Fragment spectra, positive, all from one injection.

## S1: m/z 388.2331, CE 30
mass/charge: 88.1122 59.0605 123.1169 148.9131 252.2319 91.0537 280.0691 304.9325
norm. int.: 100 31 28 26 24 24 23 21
annotation: [C5H14N+] - [C9H15+] - [C16H30NO+ loss of C3H4O6] [C7H7+] - -
ID: Best ion formula, uncertain: C19H34NO7+. Another ion of the same compound would help confirm this. The spectrum may be mixed. Retention time: 169 s.

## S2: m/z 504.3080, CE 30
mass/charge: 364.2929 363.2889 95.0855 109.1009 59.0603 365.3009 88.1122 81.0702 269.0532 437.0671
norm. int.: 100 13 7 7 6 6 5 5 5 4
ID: Ion formula C25H47NO7P+; adduct and structure open. A better scan would help confirm this. Retention time: 169 s.

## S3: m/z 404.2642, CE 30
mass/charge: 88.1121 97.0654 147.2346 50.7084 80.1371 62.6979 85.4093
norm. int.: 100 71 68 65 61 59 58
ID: Best ion formula, uncertain: C20H38NO7+. A better scan would help confirm this. Much of the strong signal is not assigned to this ion. Retention time: 170 s.

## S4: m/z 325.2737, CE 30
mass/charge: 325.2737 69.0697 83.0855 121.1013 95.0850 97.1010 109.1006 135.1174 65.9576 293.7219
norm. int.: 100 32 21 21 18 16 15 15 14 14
annotation: [C20H37O3+ precursor] [C5H9+] [C6H11+] [C9H13+] [C7H11+] [C7H13+] [C8H13+] [C10H15+ loss of C10H22O3] - -
ID: A weak lead: MG 17:1, C20H38O4, [M+H-H2O]+. Retention time: 169 s.

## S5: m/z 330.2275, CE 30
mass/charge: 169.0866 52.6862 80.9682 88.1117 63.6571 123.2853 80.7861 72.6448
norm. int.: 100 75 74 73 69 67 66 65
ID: Best ion formula, uncertain: C17H32NO5+. Much of the strong signal is not assigned to this ion. The spectrum may be mixed. Retention time: 169 s.

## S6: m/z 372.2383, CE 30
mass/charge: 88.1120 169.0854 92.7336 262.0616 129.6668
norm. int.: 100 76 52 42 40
annotation: [C5H14N+] [C9H13O3+] - - -
ID: Best ion formula, uncertain: C19H34NO6+. Another ion of the same compound would help confirm this. The spectrum may be mixed. Retention time: 168 s.

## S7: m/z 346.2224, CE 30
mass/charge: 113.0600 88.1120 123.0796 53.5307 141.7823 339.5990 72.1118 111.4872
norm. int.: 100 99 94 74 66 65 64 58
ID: Ion formula C17H32NO6+; adduct and structure open. Much of the strong signal is not assigned to this ion. Retention time: 170 s.

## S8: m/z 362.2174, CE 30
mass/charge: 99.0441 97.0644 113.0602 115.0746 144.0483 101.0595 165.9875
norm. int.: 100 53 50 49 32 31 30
annotation: [C5H7O2+] [C6H9O+] [C6H9O2+] [C6H11O2+] - [C5H9O2+] -
ID: C17H32NO7+; most likely C17H28O7 as [M+NH4]+. No structure assigned. Retention time: 170 s.
Possible structures for C17H28O7 [M+NH4]+ (probability): [6-oxo-6-(2-prop-2-enoyloxyethoxy)hexyl] 6-hydroxyhexanoate, C=CC(=O)OCCOC(=O)CCCCCOC(=O)CCCCCO: 0.11; C=CC(=O)OCCCOC(C1COC(C)(C)O1)C1COC(C)(C)O1: 0.04; none of these: 0.85

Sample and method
Mass spectrometer: Thermo Orbitrap ID-X Tribrid
Sample: run type: pooled QC; method: positive mode lipidomics, C18; chromatography: Reversed phase; Thermo Accucore Vanquish C18+ UHPLC (100 x 2.1mm, 1.5um); material: Worms
Title: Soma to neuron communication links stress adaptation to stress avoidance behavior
